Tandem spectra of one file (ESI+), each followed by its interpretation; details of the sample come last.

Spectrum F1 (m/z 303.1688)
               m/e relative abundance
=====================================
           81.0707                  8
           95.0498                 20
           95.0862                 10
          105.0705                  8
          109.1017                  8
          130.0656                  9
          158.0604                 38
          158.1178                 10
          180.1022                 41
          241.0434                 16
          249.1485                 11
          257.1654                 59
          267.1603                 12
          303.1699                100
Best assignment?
C17H23N2O3+; most likely C17H22N2O3 as [M+H]+. No structure assigned. (p = 0.87). Elutes at 4.9 min.
Peaks:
  81.0707: C6H9+
  95.0498: C6H7O+
  95.0862: C7H11+
  105.0705: C8H9+
  109.1017: C8H13+
  130.0656: C9H8N+
  158.0604: C10H8NO+
  158.1178: C8H16NO2+
  180.1022: C10H14NO2+
  249.1485: C15H21O3+ (loss of C2H2N2)
  257.1654: C16H21N2O+ (loss of CH2O2)
  303.1699: precursor

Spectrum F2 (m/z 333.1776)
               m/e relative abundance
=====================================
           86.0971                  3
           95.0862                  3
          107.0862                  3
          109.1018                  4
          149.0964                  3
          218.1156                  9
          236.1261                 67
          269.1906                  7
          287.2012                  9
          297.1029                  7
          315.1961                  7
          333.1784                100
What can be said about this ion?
C16H26N2NaO4+; most likely C16H26N2O4 as [M+Na]+. No structure assigned. This scan alone may not settle the call. (p = 0.83). Elutes at 4.9 min.
Peaks:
  86.0971: C5H12N+
  95.0862: C7H11+
  107.0862: C8H11+
  109.1018: C8H13+
  149.0964: C10H13O+
  218.1156: C11H17NNaO2+
  236.1261: C11H19NNaO3+ (loss of C5H7NO)
  333.1784: precursor
Structure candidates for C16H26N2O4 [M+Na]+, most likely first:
  O=C(CCC(=O)N1CCCC1C(=O)O)NC1CCCCCC1 0.14
  other 0.86

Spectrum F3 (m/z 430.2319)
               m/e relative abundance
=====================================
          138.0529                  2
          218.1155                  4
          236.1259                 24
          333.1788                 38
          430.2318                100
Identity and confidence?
C21H33N3NaO5+; most likely C21H33N3O5 as [M+Na]+. No structure assigned. (p = 0.80). Elutes at 4.9 min.
Peaks:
  138.0529: C5H9NNaO2+
  218.1155: C11H17NNaO2+
  333.1788: C16H26N2NaO4+ (loss of C5H7NO)
  430.2318: precursor
Structure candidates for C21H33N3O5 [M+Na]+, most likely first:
  CC(C)CCC(=O)N1CCCC1C(=O)N1CCCC1C(=O)N1CCCC1C(=O)O (in silico) 0.11
  other 0.89

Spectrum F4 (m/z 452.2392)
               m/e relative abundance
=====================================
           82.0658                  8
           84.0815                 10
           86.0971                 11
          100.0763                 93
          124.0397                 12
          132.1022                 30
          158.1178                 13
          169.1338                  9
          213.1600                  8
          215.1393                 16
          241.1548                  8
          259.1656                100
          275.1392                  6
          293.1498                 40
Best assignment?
Tentative composition C22H34N3O7+. (p = 0.56). Elutes at 4.9 min.
Peaks:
  82.0658: C5H8N+
  84.0815: C5H10N+
  86.0971: C5H12N+
  100.0763: C5H10NO+
  124.0397: C6H6NO2+
  132.1022: C6H14NO2+
  158.1178: C8H16NO2+
  169.1338: C9H17N2O+
  213.1600: C11H21N2O2+
  215.1393: C10H19N2O3+
  241.1548: C12H21N2O3+
  259.1656: C12H23N2O4+
  275.1392: C15H19N2O3+
  293.1498: C15H21N2O4+

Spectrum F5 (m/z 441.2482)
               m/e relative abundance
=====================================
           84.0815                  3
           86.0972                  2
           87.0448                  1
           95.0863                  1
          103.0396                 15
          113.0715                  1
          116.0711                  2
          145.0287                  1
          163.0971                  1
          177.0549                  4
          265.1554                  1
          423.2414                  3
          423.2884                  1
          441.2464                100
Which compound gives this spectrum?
By mass alone: 116.0711 C5H10NO2+, 113.0715 C5H9N2O+, 103.0396 C4H7O3+, 95.0863 C7H11+, 87.0448 C4H7O2+, 86.0972 C5H12N+, 84.0815 C5H10N+. Ranked ion formulas (unconfirmed): C24H33N4O4+ (score 0.09, explains 92%). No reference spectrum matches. Elutes at 5.0 min.

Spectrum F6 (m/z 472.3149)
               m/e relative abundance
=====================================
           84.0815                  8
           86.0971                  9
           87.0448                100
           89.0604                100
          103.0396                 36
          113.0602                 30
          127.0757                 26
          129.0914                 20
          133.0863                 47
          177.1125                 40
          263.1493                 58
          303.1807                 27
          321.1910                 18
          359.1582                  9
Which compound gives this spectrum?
By mass alone: 133.0863 C6H13O3+, 129.0914 C7H13O2+, 127.0757 C7H11O2+, 113.0602 C6H9O2+, 103.0396 C4H7O3+, 89.0604 C4H9O2+, 87.0448 C4H7O2+, 86.0971 C5H12N+, 84.0815 C5H10N+. No confident formula. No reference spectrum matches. Elutes at 5.0 min.

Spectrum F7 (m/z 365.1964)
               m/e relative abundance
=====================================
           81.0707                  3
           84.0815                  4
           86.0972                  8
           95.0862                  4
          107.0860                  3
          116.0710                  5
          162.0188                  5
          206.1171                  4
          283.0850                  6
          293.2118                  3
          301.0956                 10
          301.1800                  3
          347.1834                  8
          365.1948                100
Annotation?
Neutral losses: CH2O2 + H2O to 301.1800. By mass alone: 116.0710 C5H10NO2+, 107.0860 C8H11+, 95.0862 C7H11+, 86.0972 C5H12N+, 84.0815 C5H10N+, 81.0707 C6H9+. No confident formula. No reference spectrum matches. Elutes at 5.0 min.

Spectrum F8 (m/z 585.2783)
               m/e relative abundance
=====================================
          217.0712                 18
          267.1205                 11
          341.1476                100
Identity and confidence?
Ranked ion formulas (unconfirmed): C29H42N2NaO9+ (score 0.14, explains 100%); C26H41N4O11+ (score 0.12, explains 100%). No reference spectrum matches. Elutes at 5.0 min.

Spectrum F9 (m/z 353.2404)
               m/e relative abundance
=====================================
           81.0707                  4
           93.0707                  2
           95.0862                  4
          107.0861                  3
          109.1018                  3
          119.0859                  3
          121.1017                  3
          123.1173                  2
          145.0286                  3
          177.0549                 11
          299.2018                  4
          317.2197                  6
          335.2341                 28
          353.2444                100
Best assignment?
Neutral losses: 2 H2O to 317.2197. By mass alone: 123.1173 C9H15+, 121.1017 C9H13+, 119.0859 C9H11+, 109.1018 C8H13+, 107.0861 C8H11+, 95.0862 C7H11+, 93.0707 C7H9+, 81.0707 C6H9+. No confident formula. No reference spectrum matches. Elutes at 5.1 min.

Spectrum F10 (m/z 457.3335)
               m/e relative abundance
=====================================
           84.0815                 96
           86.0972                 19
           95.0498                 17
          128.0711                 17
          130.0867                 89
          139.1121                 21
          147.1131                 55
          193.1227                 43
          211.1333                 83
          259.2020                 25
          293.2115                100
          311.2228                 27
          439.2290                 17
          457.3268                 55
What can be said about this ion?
By mass alone: 147.1131 C6H15N2O2+, 139.1121 C9H15O+, 130.0867 C6H12NO2+, 128.0711 C6H10NO2+, 95.0498 C6H7O+, 86.0972 C5H12N+, 84.0815 C5H10N+. No confident formula. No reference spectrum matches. Elutes at 5.2 min.

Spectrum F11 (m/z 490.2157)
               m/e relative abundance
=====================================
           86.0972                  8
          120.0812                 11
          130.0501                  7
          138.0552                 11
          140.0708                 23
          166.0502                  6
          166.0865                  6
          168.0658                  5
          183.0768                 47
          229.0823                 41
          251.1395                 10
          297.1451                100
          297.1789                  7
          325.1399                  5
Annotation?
By mass alone: 130.0501 C5H8NO3+, 120.0812 C8H10N+, 86.0972 C5H12N+. No confident formula. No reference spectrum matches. Elutes at 5.2 min.

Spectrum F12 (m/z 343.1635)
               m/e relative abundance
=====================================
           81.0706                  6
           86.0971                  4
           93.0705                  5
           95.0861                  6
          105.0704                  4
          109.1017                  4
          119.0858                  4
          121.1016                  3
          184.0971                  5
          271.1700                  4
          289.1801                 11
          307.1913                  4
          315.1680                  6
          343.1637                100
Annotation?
C17H24N2NaO4+; most likely C17H24N2O4 as [M+Na]+. No structure assigned. Another ion of the same compound would help confirm this. (p = 0.86). Elutes at 5.2 min.
Peaks:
  81.0706: C6H9+
  86.0971: C5H12N+
  93.0705: C7H9+
  95.0861: C7H11+
  105.0704: C8H9+
  109.1017: C8H13+
  119.0858: C9H11+
  121.1016: C9H13+
  184.0971: C9H14NO3+
  315.1680: C16H24N2NaO3+ (loss of CO)
  343.1637: precursor

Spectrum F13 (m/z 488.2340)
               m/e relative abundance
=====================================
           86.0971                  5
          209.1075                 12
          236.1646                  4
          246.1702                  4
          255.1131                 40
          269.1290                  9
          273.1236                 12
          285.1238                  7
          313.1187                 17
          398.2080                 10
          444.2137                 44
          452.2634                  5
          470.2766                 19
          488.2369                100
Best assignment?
By mass alone: 86.0971 C5H12N+. No confident formula. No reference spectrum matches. Elutes at 5.3 min.

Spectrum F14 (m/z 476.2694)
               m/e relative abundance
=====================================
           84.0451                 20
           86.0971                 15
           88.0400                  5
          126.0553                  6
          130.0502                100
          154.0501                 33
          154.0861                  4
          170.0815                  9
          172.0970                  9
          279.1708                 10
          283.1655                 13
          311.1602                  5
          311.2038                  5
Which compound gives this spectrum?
By mass alone: 130.0502 C5H8NO3+, 126.0553 C6H8NO2+, 86.0971 C5H12N+, 84.0451 C4H6NO+. No confident formula. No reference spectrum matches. Elutes at 5.3 min.

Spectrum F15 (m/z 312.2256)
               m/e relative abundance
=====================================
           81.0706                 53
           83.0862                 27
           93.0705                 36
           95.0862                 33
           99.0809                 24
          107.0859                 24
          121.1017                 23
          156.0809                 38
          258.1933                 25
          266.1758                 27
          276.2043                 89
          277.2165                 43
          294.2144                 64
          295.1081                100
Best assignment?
Neutral losses: H2O to 294.2144, 2 H2O to 276.2043, 3 H2O to 258.1933. By mass alone: 107.0859 C8H11+, 99.0809 C6H11O+, 95.0862 C7H11+, 93.0705 C7H9+, 83.0862 C6H11+, 81.0706 C6H9+. No confident formula. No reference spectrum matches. Elutes at 5.4 min.

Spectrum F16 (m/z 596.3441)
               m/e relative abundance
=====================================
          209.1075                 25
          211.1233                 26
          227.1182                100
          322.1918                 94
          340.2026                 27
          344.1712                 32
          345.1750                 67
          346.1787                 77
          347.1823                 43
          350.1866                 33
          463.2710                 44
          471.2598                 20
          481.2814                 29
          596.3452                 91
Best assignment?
No confident formula. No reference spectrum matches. Elutes at 5.5 min.

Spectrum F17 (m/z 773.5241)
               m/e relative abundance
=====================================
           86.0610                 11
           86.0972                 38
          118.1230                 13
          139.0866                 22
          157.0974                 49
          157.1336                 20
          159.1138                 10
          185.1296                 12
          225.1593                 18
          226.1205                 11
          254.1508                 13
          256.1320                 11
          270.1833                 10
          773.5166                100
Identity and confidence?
By mass alone: 118.1230 C6H16NO+, 86.0972 C5H12N+, 86.0610 C4H8NO+. No confident formula. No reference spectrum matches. Elutes at 5.5 min.

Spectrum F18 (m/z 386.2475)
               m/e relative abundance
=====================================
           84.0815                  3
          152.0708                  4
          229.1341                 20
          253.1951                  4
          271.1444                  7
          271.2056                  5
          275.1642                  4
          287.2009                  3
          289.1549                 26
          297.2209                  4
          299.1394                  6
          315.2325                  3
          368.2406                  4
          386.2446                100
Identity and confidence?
By mass alone: 84.0815 C5H10N+. No confident formula. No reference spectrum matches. Elutes at 5.6 min.

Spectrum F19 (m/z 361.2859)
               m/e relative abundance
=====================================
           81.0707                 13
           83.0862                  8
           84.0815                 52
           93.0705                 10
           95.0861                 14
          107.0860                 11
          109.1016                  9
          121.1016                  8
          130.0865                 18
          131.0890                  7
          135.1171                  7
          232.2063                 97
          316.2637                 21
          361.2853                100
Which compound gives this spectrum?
Tentative composition C22H37N2O2+. (p = 0.58). Elutes at 5.6 min.
Peaks:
  81.0707: C6H9+
  83.0862: C6H11+
  84.0815: C5H10N+
  93.0705: C7H9+
  95.0861: C7H11+
  107.0860: C8H11+
  109.1016: C8H13+
  121.1016: C9H13+
  130.0865: C6H12NO2+
  135.1171: C10H15+
  232.2063: C16H26N+
  316.2637: C21H34NO+ (loss of CH3NO)
  361.2853: precursor

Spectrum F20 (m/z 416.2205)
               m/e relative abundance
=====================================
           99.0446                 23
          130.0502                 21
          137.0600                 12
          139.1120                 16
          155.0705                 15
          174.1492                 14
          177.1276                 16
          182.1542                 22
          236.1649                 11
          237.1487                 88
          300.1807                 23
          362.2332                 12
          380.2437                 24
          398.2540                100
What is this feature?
Neutral losses: HCl to 380.2437. By mass alone: 130.0502 C5H8NO3+, 99.0446 C5H7O2+. No confident formula. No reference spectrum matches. Elutes at 5.7 min.

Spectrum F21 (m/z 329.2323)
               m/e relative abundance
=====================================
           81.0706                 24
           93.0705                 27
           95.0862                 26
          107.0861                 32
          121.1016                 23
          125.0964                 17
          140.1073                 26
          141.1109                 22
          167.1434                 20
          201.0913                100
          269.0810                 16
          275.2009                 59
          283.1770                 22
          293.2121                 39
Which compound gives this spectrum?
C18H33O5+; most likely C18H32O5 as [M+H]+. No structure assigned. (p = 0.70). Elutes at 5.7 min.
Peaks:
  81.0706: C6H9+
  93.0705: C7H9+
  95.0862: C7H11+
  107.0861: C8H11+
  121.1016: C9H13+
  125.0964: C8H13O+
  167.1434: C11H19O+
  275.2009: C18H27O2+ (loss of 3 H2O)
  293.2121: C18H29O3+ (loss of 2 H2O)

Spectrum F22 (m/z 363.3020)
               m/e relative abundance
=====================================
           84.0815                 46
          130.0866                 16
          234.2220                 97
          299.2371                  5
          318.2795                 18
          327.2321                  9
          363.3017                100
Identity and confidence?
Neutral losses: CH3NO to 318.2795. By mass alone: 130.0866 C6H12NO2+, 84.0815 C5H10N+. Ranked ion formulas (unconfirmed): C22H39N2O2+ (score 0.27, explains 91%). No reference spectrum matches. Elutes at 5.7 min.

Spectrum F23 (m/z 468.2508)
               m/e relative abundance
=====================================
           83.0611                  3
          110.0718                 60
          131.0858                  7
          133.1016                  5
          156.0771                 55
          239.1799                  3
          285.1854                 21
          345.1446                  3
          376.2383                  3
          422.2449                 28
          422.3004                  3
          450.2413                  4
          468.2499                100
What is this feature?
C26H34N3O5+; most likely C26H33N3O5 as [M+H]+. No structure assigned. (p = 0.72). Elutes at 5.7 min.
Peaks:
  83.0611: C4H7N2+
  110.0718: C5H8N3+
  131.0858: C10H11+
  133.1016: C10H13+
  156.0771: C6H10N3O2+
  239.1799: C18H23+
  285.1854: C19H25O2+
  345.1446: C18H21N2O5+
  376.2383: C24H30N3O+ (loss of C2H4O4)
  422.2449: C25H32N3O3+ (loss of CH2O2)
  450.2413: C26H32N3O4+ (loss of H2O)
  468.2499: precursor

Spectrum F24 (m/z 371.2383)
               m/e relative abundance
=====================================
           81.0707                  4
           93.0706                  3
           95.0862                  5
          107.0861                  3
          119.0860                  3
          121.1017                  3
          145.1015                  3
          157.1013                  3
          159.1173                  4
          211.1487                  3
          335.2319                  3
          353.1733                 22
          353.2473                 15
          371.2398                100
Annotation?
By mass alone: 159.1173 C12H15+, 157.1013 C12H13+, 145.1015 C11H13+, 121.1017 C9H13+, 119.0860 C9H11+, 107.0861 C8H11+, 95.0862 C7H11+, 93.0706 C7H9+, 81.0707 C6H9+. No confident formula. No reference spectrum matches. Elutes at 5.8 min.

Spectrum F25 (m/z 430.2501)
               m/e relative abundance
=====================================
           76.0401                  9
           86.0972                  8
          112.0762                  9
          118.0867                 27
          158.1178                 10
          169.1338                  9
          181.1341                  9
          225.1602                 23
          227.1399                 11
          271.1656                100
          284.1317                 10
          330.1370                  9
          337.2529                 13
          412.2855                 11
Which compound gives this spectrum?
By mass alone: 118.0867 C5H12NO2+, 112.0762 C6H10NO+, 86.0972 C5H12N+, 76.0401 C2H6NO2+. No confident formula. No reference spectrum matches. Elutes at 5.9 min.

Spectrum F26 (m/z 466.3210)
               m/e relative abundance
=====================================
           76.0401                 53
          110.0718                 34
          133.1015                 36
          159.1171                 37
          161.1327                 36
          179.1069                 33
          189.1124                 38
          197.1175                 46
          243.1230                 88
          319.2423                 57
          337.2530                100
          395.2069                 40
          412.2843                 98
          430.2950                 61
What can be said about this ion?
By mass alone: 161.1327 C12H17+, 159.1171 C12H15+, 133.1015 C10H13+, 76.0401 C2H6NO2+. No confident formula. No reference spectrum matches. Elutes at 5.9 min.

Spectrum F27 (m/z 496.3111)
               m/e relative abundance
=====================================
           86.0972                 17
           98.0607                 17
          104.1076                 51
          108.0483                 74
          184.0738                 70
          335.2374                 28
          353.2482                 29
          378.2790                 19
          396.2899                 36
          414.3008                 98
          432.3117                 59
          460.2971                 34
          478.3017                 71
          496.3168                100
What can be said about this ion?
Neutral losses: H2O to 478.3017. Ranked ion formulas (unconfirmed): C27H46NO5S+ (score 0.68, explains 85%). Under C27H46NO5S+: fragment formulas: 478.3017 C27H44NO4S+, 432.3117 C26H42NO4+, 414.3008 C26H40NO3+, 396.2899 C26H38NO2+, 378.2790 C26H36NO+, 353.2482 C24H33O2+, 335.2374 C24H31O+, 108.0483 C3H10NOS+, 104.1076 C5H14NO+, 98.0607 C5H8NO+, 86.0972 C5H12N+. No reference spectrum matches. Elutes at 5.9 min.

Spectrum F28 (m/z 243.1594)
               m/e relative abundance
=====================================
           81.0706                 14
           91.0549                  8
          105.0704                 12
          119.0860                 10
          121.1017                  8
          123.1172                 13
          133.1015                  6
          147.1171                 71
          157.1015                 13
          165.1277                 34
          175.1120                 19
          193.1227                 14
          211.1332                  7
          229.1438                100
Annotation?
A weak lead: FA 12:2;O2 methyl ester, C13H22O4, [M+H]+. (p = 0.55). Elutes at 5.9 min.
Peaks:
  81.0706: C6H9+
  91.0549: C7H7+
  105.0704: C8H9+
  119.0860: C9H11+
  121.1017: C9H13+
  123.1172: C9H15+
  133.1015: C10H13+
  147.1171: C11H15+ (loss of C2H8O4)
  157.1015: C12H13+ (loss of CH10O4)
  165.1277: C11H17O+ (loss of C2H6O3)
  175.1120: C12H15O+ (loss of CH8O3)
  193.1227: C12H17O2+ (loss of CH6O2)
  211.1332: C12H19O3+ (loss of CH4O)
  229.1438: C12H21O4+ (loss of CH2)

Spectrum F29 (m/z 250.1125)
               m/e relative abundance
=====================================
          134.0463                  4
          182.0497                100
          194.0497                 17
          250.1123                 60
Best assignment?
Tentatively N-(3-methylbut-2-enyl)-2-methylsulfanyl-7H-purin-6-amine, CSc1nc(NCC=C(C)C)c2[nH]cnc2n1 (C11H15N5S, [M+H]+). (p = 0.61). Elutes at 6.0 min.
Peaks:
  134.0463: C5H4N5+
  182.0497: C6H8N5S+ (loss of C5H8)
  194.0497: C7H8N5S+ (loss of C4H8)
  250.1123: precursor
Structure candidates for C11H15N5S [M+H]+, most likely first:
  N-(3-methylbut-2-enyl)-2-methylsulfanyl-7H-purin-6-amine, CSc1nc(NCC=C(C)C)c2[nH]cnc2n1 0.61
  other 0.39

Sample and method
Sample origin: Mus musculus
Instrument: Q Exactive
Preparation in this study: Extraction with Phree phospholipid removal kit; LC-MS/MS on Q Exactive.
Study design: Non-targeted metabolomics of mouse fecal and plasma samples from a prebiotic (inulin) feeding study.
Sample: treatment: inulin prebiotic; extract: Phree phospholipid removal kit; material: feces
Dataset: Plasma and Fecal Samples
